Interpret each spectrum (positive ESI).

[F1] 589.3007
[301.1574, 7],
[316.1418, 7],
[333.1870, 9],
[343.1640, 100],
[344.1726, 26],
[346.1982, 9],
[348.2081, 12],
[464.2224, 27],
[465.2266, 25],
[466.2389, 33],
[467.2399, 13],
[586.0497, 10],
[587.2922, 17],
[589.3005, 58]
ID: Likely formula C33H40N4O6 ([M+H]+, ion C33H41N4O6+). This scan alone may not settle the call. Retention time: 4.0 min.
Peak assignments: 589.3005 = precursor; 466.2389 = C31H32NO3+; 465.2266 = C28H33O6+; 464.2224 = C31H30NO3+; 348.2081 = C22H26N3O+; 346.1982 = C15H28N3O6+; 344.1726 = C19H24N2O4+•; 343.1640 = C19H23N2O4+; 333.1870 = C23H25O2+
Structure candidates for C33H40N4O6 [M+H]+, most likely first: C=CC1=C(C)C(CC2=NC(=Cc3[nH]c(CC4NC(=O)C(C)=C4CC)c(C)c3CCC(=O)O)C(CCC(=O)O)=C2C)NC1=O (35%); C=CC1=C(C)C(=O)NC1CC1=NC(=Cc2[nH]c(CC3NC(=O)C(CC)=C3C)c(C)c2CCC(=O)O)C(CCC(=O)O)=C1C (4%); none of these (61%)

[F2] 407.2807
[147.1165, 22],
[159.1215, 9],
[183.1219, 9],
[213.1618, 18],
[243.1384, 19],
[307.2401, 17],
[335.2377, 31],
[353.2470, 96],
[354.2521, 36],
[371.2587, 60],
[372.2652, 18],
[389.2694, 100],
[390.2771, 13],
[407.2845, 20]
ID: Tentatively 3-alpha-7-beta-12-keto, CC(CCC(=O)O)C1CCC2C3C(O)CC4CC(O)CCC4(C)C3CC(=O)C12C (C24H38O5, [M+H]+). Class: Steroids and steroid derivatives. Retention time: 4.3 min.
Peak assignments: 407.2845 = precursor; 390.2771 = C24H38O4+•; 389.2694 = C24H37O4+ (loss of H2O); 372.2652 = C24H36O3+•; 371.2587 = C24H35O3+ (loss of 2 H2O); 353.2470 = C24H33O2+ (loss of 3 H2O); 335.2377 = C24H31O+ (loss of H8O4); 147.1165 = C11H15+
Structure candidates for C24H38O5 [M+H]+, most likely first: 3-alpha-7-beta-12-keto, CC(CCC(=O)O)C1CCC2C3C(O)CC4CC(O)CCC4(C)C3CC(=O)C12C (55%); 3alpha,12beta-Dihydroxy-11-oxo-5beta-cholan-24-oic Acid, CC(CCC(=O)O)C1CCC2C3CCC4CC(O)CCC4(C)C3C(=O)C(O)C12C (5%); CC(CCC(=O)O)C1CC(=O)C2C3CCC4CC(O)CCC4(C)C3CC(O)C12C (4%); none of these (36%)

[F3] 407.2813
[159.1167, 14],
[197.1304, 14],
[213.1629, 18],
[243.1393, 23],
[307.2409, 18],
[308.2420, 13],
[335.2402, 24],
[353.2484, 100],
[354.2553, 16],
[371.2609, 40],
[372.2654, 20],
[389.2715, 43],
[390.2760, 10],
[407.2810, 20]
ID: Tentatively 3-alpha-7-beta-12-keto, CC(CCC(=O)O)C1CCC2C3C(O)CC4CC(O)CCC4(C)C3CC(=O)C12C (C24H38O5, [M+H]+). Class: Steroids and steroid derivatives. Retention time: 4.2 min.
Peak assignments: 407.2810 = precursor; 389.2715 = C24H37O4+ (loss of H2O); 371.2609 = C24H35O3+ (loss of 2 H2O); 354.2553 = C24H34O2+•; 353.2484 = C24H33O2+ (loss of 3 H2O); 307.2409 = C23H31+; 213.1629 = C16H21+; 159.1167 = C12H15+
Structure candidates for C24H38O5 [M+H]+, most likely first: 3-alpha-7-beta-12-keto, CC(CCC(=O)O)C1CCC2C3C(O)CC4CC(O)CCC4(C)C3CC(=O)C12C (55%); 3alpha,12beta-Dihydroxy-11-oxo-5beta-cholan-24-oic Acid, CC(CCC(=O)O)C1CCC2C3CCC4CC(O)CCC4(C)C3C(=O)C(O)C12C (5%); CC(CCC(=O)O)C1CC(=O)C2C3CCC4CC(O)CCC4(C)C3CC(O)C12C (4%); none of these (36%)

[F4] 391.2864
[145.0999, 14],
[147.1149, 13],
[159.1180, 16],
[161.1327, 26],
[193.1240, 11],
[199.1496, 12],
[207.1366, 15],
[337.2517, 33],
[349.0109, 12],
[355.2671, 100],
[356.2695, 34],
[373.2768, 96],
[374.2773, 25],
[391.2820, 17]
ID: Ion formula C24H39O4+; adduct and structure open. This scan alone may not settle the call. Retention time: 4.2 min.

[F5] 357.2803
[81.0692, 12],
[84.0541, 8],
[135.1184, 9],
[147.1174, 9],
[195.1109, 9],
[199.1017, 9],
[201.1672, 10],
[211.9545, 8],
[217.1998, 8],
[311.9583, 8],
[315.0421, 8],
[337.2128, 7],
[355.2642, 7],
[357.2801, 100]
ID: Tentative composition C24H37O2+. Retention time: 4.4 min.

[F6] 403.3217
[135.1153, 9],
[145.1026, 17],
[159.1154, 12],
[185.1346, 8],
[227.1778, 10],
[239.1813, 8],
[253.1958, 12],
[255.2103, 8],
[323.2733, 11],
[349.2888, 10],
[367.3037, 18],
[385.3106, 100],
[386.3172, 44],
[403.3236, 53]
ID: Tentatively CC(CCC(O)CCO)C1CCC2C3C(O)CC4CC(O)CCC4(C)C3CC(O)C12C or a related isomer (C26H46O5, [M+H-2H2O]+). Class: Steroids and steroid derivatives. Retention time: 4.5 min.
Peak assignments: 403.3236 = precursor; 386.3172 = C26H42O2+•; 385.3106 = C26H41O2+ (loss of H2O); 349.2888 = C26H37+ (loss of 3 H2O); 323.2733 = C24H35+ (loss of C2H8O3); 255.2103 = C19H27+

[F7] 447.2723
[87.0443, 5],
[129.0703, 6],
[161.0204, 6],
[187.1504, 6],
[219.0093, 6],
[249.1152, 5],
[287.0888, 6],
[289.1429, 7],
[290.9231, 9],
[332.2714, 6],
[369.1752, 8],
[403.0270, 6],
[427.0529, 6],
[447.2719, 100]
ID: Tentative composition C24H40NaO6+. Another ion of the same compound would help confirm this. Retention time: 3.9 min.

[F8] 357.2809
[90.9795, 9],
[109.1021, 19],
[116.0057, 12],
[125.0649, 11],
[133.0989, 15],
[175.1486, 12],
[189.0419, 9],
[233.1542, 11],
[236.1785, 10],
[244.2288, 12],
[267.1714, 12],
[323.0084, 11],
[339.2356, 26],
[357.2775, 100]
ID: Ion formula C24H37O2+; adduct and structure open. This scan alone may not settle the call. Retention time: 4.4 min.

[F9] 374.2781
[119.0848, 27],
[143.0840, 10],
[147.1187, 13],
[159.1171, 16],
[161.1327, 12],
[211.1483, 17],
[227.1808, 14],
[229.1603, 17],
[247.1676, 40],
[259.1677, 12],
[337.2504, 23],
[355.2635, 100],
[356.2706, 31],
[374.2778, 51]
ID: Small ions: 161.1327 C12H17+, 159.1171 C12H15+. Retention time: 4.2 min.

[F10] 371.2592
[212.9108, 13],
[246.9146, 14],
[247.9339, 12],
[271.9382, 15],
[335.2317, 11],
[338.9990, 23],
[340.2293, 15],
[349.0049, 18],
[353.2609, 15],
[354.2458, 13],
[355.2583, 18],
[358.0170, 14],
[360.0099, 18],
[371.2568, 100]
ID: Ion formula C24H35O3+; adduct and structure open. This scan alone may not settle the call. Much of the strong signal is not assigned to this ion. Retention time: 4.5 min.

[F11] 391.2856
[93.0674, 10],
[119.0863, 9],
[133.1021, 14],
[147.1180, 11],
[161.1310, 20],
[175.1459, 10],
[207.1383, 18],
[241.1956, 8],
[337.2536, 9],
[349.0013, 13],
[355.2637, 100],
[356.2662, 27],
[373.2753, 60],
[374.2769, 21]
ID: Likely cholic acid, CC(CCC(=O)O)C1CCC2C3C(O)CC4CC(O)CCC4(C)C3CC(O)C12C or a close isomer (C24H40O5, [M+H-H2O]+). Class: Steroids and steroid derivatives. Retention time: 4.2 min.
Peak assignments: 373.2753 = C24H37O3+ (loss of H2O); 355.2637 = C24H35O2+ (loss of 2 H2O); 337.2536 = C24H33O+ (loss of 3 H2O); 241.1956 = C18H25+; 207.1383 = C13H19O2+; 147.1180 = C11H15+; 133.1021 = C10H13+; 119.0863 = C9H11+
Structure candidates, most likely first: cholic acid, CC(CCC(=O)O)C1CCC2C3C(O)CC4CC(O)CCC4(C)C3CC(O)C12C as [M+H-H2O]+ (34%); CC(CCC(=O)O)C1CCC2C3CCC4CC(O)CCC4(C)C34OC4CC12C as [M+H]+ (4%); 3beta-Hydroxy-11-oxo-5beta-cholan-24-oic Acid, CC(CCC(=O)O)C1CCC2C3CCC4CC(O)CCC4(C)C3C(=O)CC12C as [M+H]+ (4%); CC(CCC(=O)O)C1CCC2C3C(O)CC4CC(O)CCC4(C)C3C(O)CC12C as [M+H-H2O]+ (4%); 3alpha,12alpha,15alpha-Trihydroxy-5beta-cholan-24-oic Acid, CC(CCC(=O)O)C1CC(O)C2C3CCC4CC(O)CCC4(C)C3CC(O)C12C as [M+H-H2O]+ (4%); none of these (50%)

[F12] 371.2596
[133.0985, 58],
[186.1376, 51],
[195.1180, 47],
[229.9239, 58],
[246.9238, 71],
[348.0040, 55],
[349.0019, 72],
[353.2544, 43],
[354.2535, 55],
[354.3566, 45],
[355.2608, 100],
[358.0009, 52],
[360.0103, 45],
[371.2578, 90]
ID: Ion formula C24H35O3+; adduct and structure open. This scan alone may not settle the call. Much of the strong signal is not assigned to this ion. Retention time: 4.2 min.

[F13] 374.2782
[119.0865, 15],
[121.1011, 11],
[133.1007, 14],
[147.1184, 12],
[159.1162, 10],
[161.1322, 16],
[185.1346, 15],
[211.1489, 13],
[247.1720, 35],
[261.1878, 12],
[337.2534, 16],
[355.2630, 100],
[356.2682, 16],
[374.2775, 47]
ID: Small ions: 161.1322 C12H17+, 159.1162 C12H15+, 133.1007 C10H13+, 121.1011 C9H13+, 119.0865 C9H11+. Retention time: 4.2 min.

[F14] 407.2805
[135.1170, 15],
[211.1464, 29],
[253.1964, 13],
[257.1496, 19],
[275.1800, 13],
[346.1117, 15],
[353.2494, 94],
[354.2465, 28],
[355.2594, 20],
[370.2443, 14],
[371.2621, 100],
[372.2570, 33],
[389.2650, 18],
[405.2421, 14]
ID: Ion formula C24H39O5+; adduct and structure open. Retention time: 3.8 min.

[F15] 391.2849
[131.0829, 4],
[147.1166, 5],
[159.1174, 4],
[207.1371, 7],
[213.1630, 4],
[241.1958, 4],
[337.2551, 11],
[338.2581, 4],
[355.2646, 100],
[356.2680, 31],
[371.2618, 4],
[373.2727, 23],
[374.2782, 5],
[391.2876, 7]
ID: Likely cholic acid, CC(CCC(=O)O)C1CCC2C3C(O)CC4CC(O)CCC4(C)C3CC(O)C12C or a close isomer (C24H40O5, [M+H-H2O]+). Class: Steroids and steroid derivatives. Retention time: 3.9 min.
Peak assignments: 391.2876 = precursor; 373.2727 = C24H37O3+ (loss of H2O); 355.2646 = C24H35O2+ (loss of 2 H2O); 337.2551 = C24H33O+ (loss of 3 H2O); 213.1630 = C16H21+; 207.1371 = C13H19O2+; 159.1174 = C12H15+; 147.1166 = C11H15+
Structure candidates, most likely first: cholic acid, CC(CCC(=O)O)C1CCC2C3C(O)CC4CC(O)CCC4(C)C3CC(O)C12C as [M+H-H2O]+ (36%); CC(CCC(=O)O)C1CCC2C3CCC4CC(O)CCC4(C)C34OC4CC12C as [M+H]+ (4%); 3beta-Hydroxy-11-oxo-5beta-cholan-24-oic Acid, CC(CCC(=O)O)C1CCC2C3CCC4CC(O)CCC4(C)C3C(=O)CC12C as [M+H]+ (4%); CC(CCC(=O)O)C1CCC2C3C(O)CC4CC(O)CCC4(C)C3C(O)CC12C as [M+H-H2O]+ (4%); 3alpha,12alpha,15alpha-Trihydroxy-5beta-cholan-24-oic Acid, CC(CCC(=O)O)C1CC(O)C2C3CCC4CC(O)CCC4(C)C3CC(O)C12C as [M+H-H2O]+ (4%); none of these (48%)

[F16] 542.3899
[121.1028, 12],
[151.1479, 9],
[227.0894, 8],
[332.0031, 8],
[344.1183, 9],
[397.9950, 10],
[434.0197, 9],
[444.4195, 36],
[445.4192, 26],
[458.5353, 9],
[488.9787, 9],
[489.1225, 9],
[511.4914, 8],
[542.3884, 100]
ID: Tentative composition C30H56NO5S+. This scan alone may not settle the call. Retention time: 4.4 min.

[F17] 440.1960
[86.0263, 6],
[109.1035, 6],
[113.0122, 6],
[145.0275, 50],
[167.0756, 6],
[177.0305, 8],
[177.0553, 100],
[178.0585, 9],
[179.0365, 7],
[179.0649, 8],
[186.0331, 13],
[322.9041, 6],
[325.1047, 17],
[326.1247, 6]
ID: Tentative composition C21H30NO9+. This scan alone may not settle the call. Retention time: 4.1 min.
Peak assignments: 326.1247 = C15H20NO7+; 177.0553 = C10H9O3+

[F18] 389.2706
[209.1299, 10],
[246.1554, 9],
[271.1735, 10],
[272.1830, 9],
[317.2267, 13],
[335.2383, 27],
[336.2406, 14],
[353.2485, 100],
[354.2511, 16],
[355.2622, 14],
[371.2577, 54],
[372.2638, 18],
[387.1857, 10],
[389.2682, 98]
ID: Tentatively 7-Ketodeoxycholic acid, CC(CCC(=O)O)C1CCC2C3C(=O)CC4CC(O)CCC4(C)C3CC(O)C12C (C24H38O5, [M+H-H2O]+). Class: Steroids and steroid derivatives. Retention time: 4.2 min.
Peak assignments: 389.2682 = precursor; 371.2577 = C24H35O3+ (loss of H2O); 353.2485 = C24H33O2+ (loss of 2 H2O); 335.2383 = C24H31O+ (loss of 3 H2O); 317.2267 = C24H29+ (loss of H8O4)
Structure candidates, most likely first: 7-Ketodeoxycholic acid, CC(CCC(=O)O)C1CCC2C3C(=O)CC4CC(O)CCC4(C)C3CC(O)C12C as [M+H-H2O]+ (67%); CC(CCC(=O)O)C1CCC2C3=CCC4CC(O)CCC4(C)C3=CC(O)C21C as [M+H]+ (4%); none of these (29%)

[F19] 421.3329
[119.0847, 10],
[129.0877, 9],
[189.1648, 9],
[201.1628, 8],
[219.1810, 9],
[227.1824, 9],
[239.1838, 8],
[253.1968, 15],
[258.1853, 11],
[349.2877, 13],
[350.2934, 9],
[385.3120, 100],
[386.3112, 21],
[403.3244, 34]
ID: Likely formula C26H44O4 ([M+H]+, ion C26H45O4+). Retention time: 4.5 min.
Peak assignments: 385.3120 = C26H41O2+ (loss of 2 H2O); 349.2877 = C26H37+ (loss of H8O4); 189.1648 = C14H21+
Structure candidates for C26H44O4 [M+H]+, most likely first: Obeticholic acid, CCC1C(O)C2C3CCC(C(C)CCC(=O)O)C3(C)CCC2C2(C)CCC(O)CC12 (36%); COC(=O)CCC(C)C1CCC2C3C(CCC12C)C1(C)CCC(O)CC1CC3(C)O (16%); CCOC(=O)CCC(C)C1CCC2C3C(O)CC4CC(O)CCC4(C)C3CCC12C (13%); CCC1(O)CC2CC(O)CCC2(C)C2CCC3(C)C(C(C)CCC(=O)O)CCC3C21 (7%); none of these (28%)

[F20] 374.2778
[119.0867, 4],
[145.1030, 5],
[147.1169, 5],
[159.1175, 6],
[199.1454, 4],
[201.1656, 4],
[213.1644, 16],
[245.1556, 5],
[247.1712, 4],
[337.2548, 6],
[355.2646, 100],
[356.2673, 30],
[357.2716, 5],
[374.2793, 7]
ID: Small ions: 159.1175 C12H15+, 147.1169 C11H15+. Retention time: 3.9 min.

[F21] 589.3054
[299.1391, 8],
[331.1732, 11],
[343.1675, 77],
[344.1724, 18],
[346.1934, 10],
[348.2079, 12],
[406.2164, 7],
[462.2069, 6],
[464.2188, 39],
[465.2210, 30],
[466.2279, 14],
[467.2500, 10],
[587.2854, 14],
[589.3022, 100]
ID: Tentatively C=CC1=C(C)C(CC2=NC(=Cc3[nH]c(CC4NC(=O)C(C)=C4CC)c(C)c3CCC(=O)O)C(CCC(=O)O)=C2C)NC1=O (C33H40N4O6, [M+H]+). Class: Tetrapyrroles and derivatives. This scan alone may not settle the call. Retention time: 4.1 min.
Peak assignments: 589.3022 = precursor; 466.2279 = C30H30N2O3+•; 464.2188 = C26H30N3O5+; 462.2069 = C31H28NO3+; 406.2164 = C29H28NO+; 348.2079 = C22H26N3O+; 343.1675 = C19H23N2O4+; 331.1732 = C14H25N3O6+•; 299.1391 = C17H19N2O3+
Structure candidates for C33H40N4O6 [M+H]+, most likely first: C=CC1=C(C)C(CC2=NC(=Cc3[nH]c(CC4NC(=O)C(C)=C4CC)c(C)c3CCC(=O)O)C(CCC(=O)O)=C2C)NC1=O (58%); none of these (42%)

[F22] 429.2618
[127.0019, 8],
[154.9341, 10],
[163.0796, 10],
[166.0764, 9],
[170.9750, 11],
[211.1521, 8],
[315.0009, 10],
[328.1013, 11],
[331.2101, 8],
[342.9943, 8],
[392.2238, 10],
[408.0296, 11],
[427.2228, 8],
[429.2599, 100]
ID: Tentative composition C24H38NaO5+. This scan alone may not settle the call. Retention time: 4.3 min.

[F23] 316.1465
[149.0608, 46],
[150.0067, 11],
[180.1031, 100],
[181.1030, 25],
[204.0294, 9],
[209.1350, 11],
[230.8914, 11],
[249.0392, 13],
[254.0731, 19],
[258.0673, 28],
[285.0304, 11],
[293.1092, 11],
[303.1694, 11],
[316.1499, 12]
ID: Tentative composition C17H19FN3O2+. Retention time: 4.6 min.
Peak assignments: 258.0673 = C13H9FN3O2+ (loss of C4H10); 254.0731 = C14H9FN3O+ (loss of C3H10O); 181.1030 = C11H14FO+; 180.1031 = C10H14NO2+; 149.0608 = C9H9O2+

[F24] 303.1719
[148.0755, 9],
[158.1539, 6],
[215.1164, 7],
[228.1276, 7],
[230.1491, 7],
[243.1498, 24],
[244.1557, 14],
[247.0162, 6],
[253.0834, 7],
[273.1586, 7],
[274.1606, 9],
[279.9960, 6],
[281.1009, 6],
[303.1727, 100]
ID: Tentative composition C17H23N2O3+. This scan alone may not settle the call. Retention time: 4.1 min.

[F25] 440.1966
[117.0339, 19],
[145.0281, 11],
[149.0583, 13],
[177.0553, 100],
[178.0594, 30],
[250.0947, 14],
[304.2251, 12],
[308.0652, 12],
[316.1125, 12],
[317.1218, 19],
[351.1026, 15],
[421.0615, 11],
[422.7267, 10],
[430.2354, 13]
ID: No annotation. Retention time: 4.1 min.

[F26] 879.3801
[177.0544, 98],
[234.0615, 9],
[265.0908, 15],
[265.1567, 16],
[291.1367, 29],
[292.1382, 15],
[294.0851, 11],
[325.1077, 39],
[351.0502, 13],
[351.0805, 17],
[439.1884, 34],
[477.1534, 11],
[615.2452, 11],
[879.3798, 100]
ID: Likely formula C48H54N4O12 ([M+H]+, ion C48H55N4O12+). This scan alone may not settle the call. Retention time: 4.1 min.
Peak assignments: 879.3798 = precursor; 294.0851 = C13H14N2O6+•; 265.1567 = C14H21N2O3+; 234.0615 = C8H12NO7+; 177.0544 = C10H9O3+

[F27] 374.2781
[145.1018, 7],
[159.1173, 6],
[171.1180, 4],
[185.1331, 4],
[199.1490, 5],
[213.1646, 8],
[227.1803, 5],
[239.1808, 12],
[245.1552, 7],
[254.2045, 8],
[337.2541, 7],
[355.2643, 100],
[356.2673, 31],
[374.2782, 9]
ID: Small ions: 159.1173 C12H15+, 145.1018 C11H13+. Retention time: 4.5 min.

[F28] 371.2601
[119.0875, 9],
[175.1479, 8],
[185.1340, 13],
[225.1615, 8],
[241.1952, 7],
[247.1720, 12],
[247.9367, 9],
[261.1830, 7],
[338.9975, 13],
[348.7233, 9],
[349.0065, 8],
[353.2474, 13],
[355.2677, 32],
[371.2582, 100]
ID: Tentative composition C24H35O3+. Retention time: 4.5 min.

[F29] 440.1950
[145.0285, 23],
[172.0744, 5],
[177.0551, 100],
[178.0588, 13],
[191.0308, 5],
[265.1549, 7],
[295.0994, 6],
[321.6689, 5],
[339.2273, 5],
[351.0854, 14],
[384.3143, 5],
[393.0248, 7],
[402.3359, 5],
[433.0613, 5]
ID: Tentative composition C21H30NO9+. This scan alone may not settle the call. Retention time: 4.1 min.
Peak assignments: 177.0551 = C10H9O3+; 145.0285 = C9H5O2+

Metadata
Source: Homo sapiens
Acquired on: impact
Clinical group: healthy
Material: feces
Time: day 6
Extract: ethanol-water (9:1)
Method: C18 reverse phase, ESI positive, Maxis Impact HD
Title: Malawi Legume Study
